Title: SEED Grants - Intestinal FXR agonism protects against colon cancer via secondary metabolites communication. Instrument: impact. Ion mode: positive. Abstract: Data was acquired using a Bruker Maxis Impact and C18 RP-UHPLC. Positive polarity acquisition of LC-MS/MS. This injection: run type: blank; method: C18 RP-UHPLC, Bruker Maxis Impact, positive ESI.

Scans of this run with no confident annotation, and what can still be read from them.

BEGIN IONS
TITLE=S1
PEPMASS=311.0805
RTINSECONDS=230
92.0496 10 C6H6N+ from *c1ccc(N)cc1
108.0443 42 C6H6NO+
127.0503 4
141.0530 6
154.0604 14 C6H8N3O2+ from *Nc1cc(OC)nc(OC)n1
155.0679 6
156.0110 24 C6H6NO2S+ from *S(=O)(=O)c1ccc(N)cc1
156.0765 100 C6H10N3O2+ from *Nc1cc(OC)nc(OC)n1
157.0468 3
157.0789 7
173.0582 15 C9H7N3O+•
218.0225 9 C6H8N3O4S+ from *S(=O)(=O)Nc1cc(OC)nc(OC)n1
230.0795 8
245.1028 11 C12H13N4O2+ (loss of H2O2S)
311.0798 14 C12H15N4O4S+ (precursor)
END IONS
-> Likely Sulfadimethoxine, COc1cc(NS(=O)(=O)c2ccc(N)cc2)nc(OC)n1 (C12H14N4O4S, [M+H]+). Class: Benzene and substituted derivatives. (p = 0.78).
Candidates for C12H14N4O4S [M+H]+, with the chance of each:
Sulfadimethoxine, COc1cc(NS(=O)(=O)c2ccc(N)cc2)nc(OC)n1: 78%
sulphamoprine, COc1cc(OC)nc(NS(=O)(=O)c2ccc(N)cc2)n1: 9%
Sulfadoxine, COc1ncnc(NS(=O)(=O)c2ccc(N)cc2)c1OC: 5%
none of these: 8%

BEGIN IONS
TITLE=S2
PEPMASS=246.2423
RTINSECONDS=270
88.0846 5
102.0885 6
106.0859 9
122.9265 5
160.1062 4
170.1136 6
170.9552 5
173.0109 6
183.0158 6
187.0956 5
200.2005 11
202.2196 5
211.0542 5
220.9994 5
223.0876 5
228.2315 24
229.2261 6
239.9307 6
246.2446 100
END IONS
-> Losses from the precursor: H2O to 228.2315, C2H6O to 200.2005. Tentative formulas, best first: C14H32NO2+ (25% of fragment height). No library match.

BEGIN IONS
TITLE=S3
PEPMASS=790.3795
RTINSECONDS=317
105.0700 100 C8H9+
106.0733 10
111.0437 3
121.0646 53 C8H9O+
122.0683 4
129.0544 11 C6H9O3+
147.0637 23
159.0831 4
203.1059 3
249.1121 4 C14H17O4+
267.1215 47 C14H19O5+
268.1287 5
387.1790 97 C22H27O6+
388.1829 25
409.1610 84
410.1672 6
425.1395 4 C27H21O5+
END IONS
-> Ion formula probably C44H56NO12+. Another ion of the same compound would help confirm this. (p = 0.71)

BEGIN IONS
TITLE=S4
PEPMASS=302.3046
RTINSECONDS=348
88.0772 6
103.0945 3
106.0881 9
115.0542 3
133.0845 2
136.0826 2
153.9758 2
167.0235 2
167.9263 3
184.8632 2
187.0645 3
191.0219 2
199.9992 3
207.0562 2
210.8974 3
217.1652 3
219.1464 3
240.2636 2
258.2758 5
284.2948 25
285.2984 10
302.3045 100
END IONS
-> Ion C18H40NO2+, likely [M+H]+ of C18H39NO2; structure open.

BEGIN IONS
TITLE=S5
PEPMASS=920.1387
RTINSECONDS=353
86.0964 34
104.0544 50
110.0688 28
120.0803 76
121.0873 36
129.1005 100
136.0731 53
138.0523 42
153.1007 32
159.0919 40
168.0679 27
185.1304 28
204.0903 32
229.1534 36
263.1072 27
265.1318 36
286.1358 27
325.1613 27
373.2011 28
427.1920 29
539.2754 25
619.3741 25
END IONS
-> No confident formula. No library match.

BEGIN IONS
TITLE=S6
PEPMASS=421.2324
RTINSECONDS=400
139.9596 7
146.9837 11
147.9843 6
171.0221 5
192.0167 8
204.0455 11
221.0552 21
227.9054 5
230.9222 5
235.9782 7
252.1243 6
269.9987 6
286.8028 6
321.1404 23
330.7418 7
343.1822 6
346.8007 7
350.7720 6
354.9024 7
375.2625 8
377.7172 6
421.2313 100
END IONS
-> Ion formula probably C18H39NaO7P+.

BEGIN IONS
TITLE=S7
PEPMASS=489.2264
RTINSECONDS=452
83.0524 4
91.0522 4
105.0700 100 C8H9+
106.0747 4
119.0461 10
121.0662 9
175.1093 4
249.1093 10
487.3110 5
487.3588 6
END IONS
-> Ion formula probably C30H33O6+. Another ion of the same compound would help confirm this. (p = 0.74)

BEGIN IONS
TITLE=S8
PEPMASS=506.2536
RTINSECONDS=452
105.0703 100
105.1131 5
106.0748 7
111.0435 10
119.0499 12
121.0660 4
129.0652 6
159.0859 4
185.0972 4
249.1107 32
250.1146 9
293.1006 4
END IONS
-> No confident formula. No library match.
